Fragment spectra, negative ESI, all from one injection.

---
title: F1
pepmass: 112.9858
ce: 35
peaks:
  68.9954: 100  # CF3-
  112.9851: 3  # precursor
[M-H]- of C2HF3O2, probably Trifluoroacetic acid, O=C(O)C(F)(F)F. Likely class: Carboxylic acids and derivatives. A better scan would help confirm this. Elutes at 465 s.
Chance of each structure for C2HF3O2 [M-H]-: Trifluoroacetic acid, O=C(O)C(F)(F)F 0.77 | something else 0.23

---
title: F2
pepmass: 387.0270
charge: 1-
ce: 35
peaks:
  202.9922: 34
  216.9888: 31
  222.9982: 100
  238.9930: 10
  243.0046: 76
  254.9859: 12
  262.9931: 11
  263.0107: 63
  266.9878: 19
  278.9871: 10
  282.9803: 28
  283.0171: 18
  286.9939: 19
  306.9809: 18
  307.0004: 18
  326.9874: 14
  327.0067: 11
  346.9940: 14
Ranked ion formulas (unconfirmed): C15H10F3N2O5S- 0.14. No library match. The spectrum may be mixed. Elutes at 465 s.

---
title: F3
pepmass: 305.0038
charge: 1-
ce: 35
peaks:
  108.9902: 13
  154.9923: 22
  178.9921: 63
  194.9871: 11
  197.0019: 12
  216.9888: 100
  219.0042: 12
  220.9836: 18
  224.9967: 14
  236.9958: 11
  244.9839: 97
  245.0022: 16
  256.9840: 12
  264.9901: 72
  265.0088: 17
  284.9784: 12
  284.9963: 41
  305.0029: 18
Likely metal adduct ion. Elutes at 467 s.

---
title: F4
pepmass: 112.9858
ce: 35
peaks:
  68.9954: 100  # CF3-
  112.9850: 3  # precursor
[M-H]- of C2HF3O2, probably Trifluoroacetic acid, O=C(O)C(F)(F)F. Likely class: Carboxylic acids and derivatives. A better scan would help confirm this. Elutes at 468 s.
Chance of each structure for C2HF3O2 [M-H]-: Trifluoroacetic acid, O=C(O)C(F)(F)F 0.77 | something else 0.23

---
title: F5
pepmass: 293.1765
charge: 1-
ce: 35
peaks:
  92.9955: 8
  158.9870: 9
  178.9924: 9
  185.0014: 6
  192.1153: 7
  204.9892: 6
  220.1462: 48  # C14H20O2-•
  221.1540: 100  # C14H21O2-
  232.9839: 13
  233.0025: 8
  236.1049: 67  # C13H16O4-•
  244.9834: 7
  249.1853: 15  # C16H25O2-
  252.9894: 12
  253.0085: 7
  272.9785: 9
  272.9961: 11
  293.1751: 21  # precursor
Ion formula C17H25O4-; adduct and structure open. Likely class: Prenol lipids. Elutes at 469 s.
Chance of each structure for C17H28O5 [M-H-H2O]-: Arteether, CCOC1OC2OC3(C)CCC4C(C)CCC(C1C)C24OO3 0.26 | something else 0.74

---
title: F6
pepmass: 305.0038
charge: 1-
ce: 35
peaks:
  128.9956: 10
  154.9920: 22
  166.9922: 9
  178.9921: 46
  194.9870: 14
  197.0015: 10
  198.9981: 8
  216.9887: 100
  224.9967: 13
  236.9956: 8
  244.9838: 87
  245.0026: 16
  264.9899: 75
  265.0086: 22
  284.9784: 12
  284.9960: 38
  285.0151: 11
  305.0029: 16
Likely metal adduct ion. Elutes at 470 s.

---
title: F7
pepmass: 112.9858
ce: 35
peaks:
  68.9954: 100  # CF3-
  112.9851: 3  # precursor
[M-H]- of C2HF3O2, probably Trifluoroacetic acid, O=C(O)C(F)(F)F. Likely class: Carboxylic acids and derivatives. A better scan would help confirm this. Elutes at 471 s.
Chance of each structure for C2HF3O2 [M-H]-: Trifluoroacetic acid, O=C(O)C(F)(F)F 0.77 | something else 0.23

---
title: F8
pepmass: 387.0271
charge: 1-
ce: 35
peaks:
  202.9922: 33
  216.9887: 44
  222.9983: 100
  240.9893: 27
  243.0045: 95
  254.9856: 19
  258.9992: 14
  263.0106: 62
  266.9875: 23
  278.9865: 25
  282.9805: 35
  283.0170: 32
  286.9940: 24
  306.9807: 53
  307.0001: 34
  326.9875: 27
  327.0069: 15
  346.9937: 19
Ranked ion formulas (unconfirmed): C15H10F3N2O5S- 0.16. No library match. Elutes at 473 s.

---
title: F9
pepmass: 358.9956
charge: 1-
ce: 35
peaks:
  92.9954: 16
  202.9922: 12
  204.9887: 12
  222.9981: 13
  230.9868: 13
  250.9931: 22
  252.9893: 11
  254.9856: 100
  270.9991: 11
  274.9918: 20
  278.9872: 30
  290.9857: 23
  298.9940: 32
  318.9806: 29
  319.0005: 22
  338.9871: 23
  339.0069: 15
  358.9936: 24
Neutral losses: HF to 338.9871. Ranked ion formulas (unconfirmed): C15H7ClF3O5- 0.22. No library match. Elutes at 473 s.

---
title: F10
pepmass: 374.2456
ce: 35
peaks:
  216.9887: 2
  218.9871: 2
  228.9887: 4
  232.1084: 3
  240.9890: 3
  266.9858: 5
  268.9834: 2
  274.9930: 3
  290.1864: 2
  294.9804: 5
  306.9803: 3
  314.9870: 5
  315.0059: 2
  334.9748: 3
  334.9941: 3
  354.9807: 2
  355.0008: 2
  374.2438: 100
Best ion formula, uncertain: C21H32N3O3-. A better scan would help confirm this. Elutes at 473 s.

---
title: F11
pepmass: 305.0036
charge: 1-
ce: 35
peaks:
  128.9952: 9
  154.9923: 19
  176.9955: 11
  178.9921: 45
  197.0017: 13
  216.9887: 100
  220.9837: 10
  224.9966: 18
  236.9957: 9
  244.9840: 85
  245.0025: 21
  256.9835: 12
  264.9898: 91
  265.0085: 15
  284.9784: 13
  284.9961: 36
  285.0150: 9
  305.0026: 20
Likely metal adduct ion. Elutes at 474 s.

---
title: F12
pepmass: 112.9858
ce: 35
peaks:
  68.9954: 100  # CF3-
  112.9853: 3  # precursor
[M-H]- of C2HF3O2, probably Trifluoroacetic acid, O=C(O)C(F)(F)F. Likely class: Carboxylic acids and derivatives. A better scan would help confirm this. Elutes at 474 s.
Chance of each structure for C2HF3O2 [M-H]-: Trifluoroacetic acid, O=C(O)C(F)(F)F 0.77 | something else 0.23

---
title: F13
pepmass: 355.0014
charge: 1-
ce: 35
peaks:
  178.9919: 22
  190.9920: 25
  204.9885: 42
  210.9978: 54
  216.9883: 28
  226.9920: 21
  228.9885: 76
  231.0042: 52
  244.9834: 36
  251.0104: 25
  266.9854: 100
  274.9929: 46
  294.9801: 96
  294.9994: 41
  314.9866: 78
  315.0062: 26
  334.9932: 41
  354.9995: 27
Neutral losses: HF to 334.9932. Formula: undetermined. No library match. The spectrum may be mixed. Elutes at 474 s.

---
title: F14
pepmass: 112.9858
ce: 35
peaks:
  68.9954: 100  # CF3-
  112.9852: 3  # precursor
[M-H]- of C2HF3O2, probably Trifluoroacetic acid, O=C(O)C(F)(F)F. Likely class: Carboxylic acids and derivatives. A better scan would help confirm this. Elutes at 477 s.
Chance of each structure for C2HF3O2 [M-H]-: Trifluoroacetic acid, O=C(O)C(F)(F)F 0.77 | something else 0.23

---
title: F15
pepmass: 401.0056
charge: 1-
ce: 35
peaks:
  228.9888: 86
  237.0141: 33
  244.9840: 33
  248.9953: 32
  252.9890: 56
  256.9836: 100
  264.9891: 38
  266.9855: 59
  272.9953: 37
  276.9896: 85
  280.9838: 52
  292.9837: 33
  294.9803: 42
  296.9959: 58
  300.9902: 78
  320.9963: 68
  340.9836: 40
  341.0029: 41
Neutral losses: C2H4O2 to 340.9836. Formula: undetermined. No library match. The spectrum may be mixed. Elutes at 479 s.

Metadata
Source: Homo sapiens
Acquired on: Thermo Orbitrap Fusion Lumos Tribrid
Clinical group: leukemia
Method: reversed-phase negative mode
Material: pre-infusion CD19 CAR-T cells
This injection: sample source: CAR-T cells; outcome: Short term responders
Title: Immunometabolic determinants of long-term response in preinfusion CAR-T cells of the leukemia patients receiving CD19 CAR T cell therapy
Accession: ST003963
